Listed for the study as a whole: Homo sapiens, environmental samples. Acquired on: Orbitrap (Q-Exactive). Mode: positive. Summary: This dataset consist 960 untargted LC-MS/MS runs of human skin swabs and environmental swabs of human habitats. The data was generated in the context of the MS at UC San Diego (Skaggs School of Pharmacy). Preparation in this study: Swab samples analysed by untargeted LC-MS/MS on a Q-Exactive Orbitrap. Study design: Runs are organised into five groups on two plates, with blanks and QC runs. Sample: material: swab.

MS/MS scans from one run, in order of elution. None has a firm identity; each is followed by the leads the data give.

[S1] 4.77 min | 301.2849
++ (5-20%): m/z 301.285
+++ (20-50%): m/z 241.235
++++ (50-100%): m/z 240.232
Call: [M+H]+ of C17H36N2O2; probably lauramidopropyl dimethylamine oxide, CCCCCCCCCCCC(=O)NCCC[N+](C)(C)[O-] or a near isomer. Likely class: Fatty Acyls. (p = 0.75).
Structure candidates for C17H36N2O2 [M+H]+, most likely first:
  lauramidopropyl dimethylamine oxide, CCCCCCCCCCCC(=O)NCCC[N+](C)(C)[O-] (0.75)
  none of these (0.25)
Assigned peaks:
  240.232 C15H30NO+ (loss of C2H7NO)
  301.285 C17H37N2O2+ precursor

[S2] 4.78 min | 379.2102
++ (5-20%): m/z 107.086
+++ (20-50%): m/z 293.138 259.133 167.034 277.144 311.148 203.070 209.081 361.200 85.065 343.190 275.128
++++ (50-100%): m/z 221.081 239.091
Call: Likely formula C21H30O6 ([M+H]+, ion C21H31O6+). (p = 0.78).
Structure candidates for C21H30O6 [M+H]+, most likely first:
  CCC(C)C(=O)C1=C(O)C(O)(CC=C(C)C)C(O)(C(=O)CC=C(C)C)C1=O (0.20)
  CC(C)=CCC1(O)C(=O)C(C(=O)CC(C)C)=C(O)C2=C1OC(C(C)(C)O)C2 (0.05)
  CC(C)=CCC1(O)C(=O)C(C(=O)CC(C)C)=C(O)C2=C1OC(C)(C)C(O)C2 (0.05)
  CC(C)=CCC1=C2OC(C(C)(C)O)CC2(O)C(=O)C(C(=O)CC(C)C)=C1O (0.05)
  none of these (0.65)
Assigned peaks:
  85.065 C5H9O+
  107.086 C8H11+
  167.034 C8H7O4+
  203.070 C12H11O3+
  209.081 C11H13O4+
  221.081 C12H13O4+
  239.091 C12H15O5+
  259.133 C16H19O3+
  275.128 C16H19O4+
  277.144 C16H21O4+
  293.138 C16H21O5+ (loss of C5H10O)
  311.148 C16H23O6+ (loss of C5H8)
  343.190 C21H27O4+ (loss of 2 H2O)
  361.200 C21H29O5+ (loss of H2O)

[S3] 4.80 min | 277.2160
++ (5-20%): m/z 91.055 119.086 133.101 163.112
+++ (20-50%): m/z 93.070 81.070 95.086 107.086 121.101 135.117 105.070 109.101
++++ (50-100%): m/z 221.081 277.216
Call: Ion formula C18H29O2+; adduct and structure open. (p = 1.00).
Assigned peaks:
  81.070 C6H9+
  91.055 C7H7+
  93.070 C7H9+
  95.086 C7H11+
  105.070 C8H9+
  107.086 C8H11+
  109.101 C8H13+
  119.086 C9H11+
  135.117 C10H15+
  163.112 C11H15O+
  277.216 C18H29O2+ precursor

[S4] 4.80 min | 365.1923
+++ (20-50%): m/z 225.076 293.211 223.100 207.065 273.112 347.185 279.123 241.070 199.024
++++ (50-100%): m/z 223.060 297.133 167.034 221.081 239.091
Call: No confident match or formula.

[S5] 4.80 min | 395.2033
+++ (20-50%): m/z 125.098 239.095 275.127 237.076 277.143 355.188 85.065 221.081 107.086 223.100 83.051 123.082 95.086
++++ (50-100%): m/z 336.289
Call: Ion formula probably C19H32NaO7+. The call may need more than this one scan.

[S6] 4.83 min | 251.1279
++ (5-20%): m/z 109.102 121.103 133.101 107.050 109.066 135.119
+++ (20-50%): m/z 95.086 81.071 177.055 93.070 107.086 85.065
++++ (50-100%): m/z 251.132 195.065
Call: Tentative formulas, best first: C14H19O4+ 0.87. If right, neutral C14H18O4, [M+H]+. Under C14H19O4+: assigned ions: 195.065 C10H11O4+, 177.055 C10H9O3+, 109.102 C8H13+, 107.086 C8H11+, 107.050 C7H7O+, 95.086 C7H11+, 93.070 C7H9+, 85.065 C5H9O+, 81.071 C6H9+. Neutral losses: C4H8 to 195.065.

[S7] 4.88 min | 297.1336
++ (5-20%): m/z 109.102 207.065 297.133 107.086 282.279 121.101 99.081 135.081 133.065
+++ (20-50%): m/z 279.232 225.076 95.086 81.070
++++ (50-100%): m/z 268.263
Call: Likely formula C15H20O6 ([M+H]+, ion C15H21O6+). This scan alone may not settle the call. (p = 0.89).
Structure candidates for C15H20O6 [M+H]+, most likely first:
  CC1OC(OC2CCOc3ccccc32)C(O)C(O)C1O (0.25)
  CC1OC(OCC=Cc2ccc(O)cc2)C(O)C(O)C1O (0.13)
  none of these (0.62)
Assigned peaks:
  81.070 C6H9+
  95.086 C7H11+
  99.081 C6H11O+
  107.086 C8H11+
  109.102 C8H13+
  133.065 C9H9O+
  207.065 C11H11O4+ (loss of C4H10O2)
  225.076 C11H13O5+ (loss of C4H8O)
  297.133 C15H21O6+ precursor

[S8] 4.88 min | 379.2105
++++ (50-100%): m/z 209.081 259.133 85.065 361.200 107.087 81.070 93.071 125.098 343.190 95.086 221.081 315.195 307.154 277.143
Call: Ion formula probably C21H31O6+. This ion alone may not settle the call. (p = 0.53).
Assigned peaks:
  81.070 C6H9+
  85.065 C5H9O+
  95.086 C7H11+
  209.081 C11H13O4+
  221.081 C12H13O4+
  259.133 C16H19O3+
  277.143 C16H21O4+
  307.154 C17H23O5+ (loss of C4H8O)
  315.195 C20H27O3+ (loss of CH2O2 + H2O)
  343.190 C21H27O4+ (loss of 2 H2O)
  361.200 C21H29O5+ (loss of H2O)
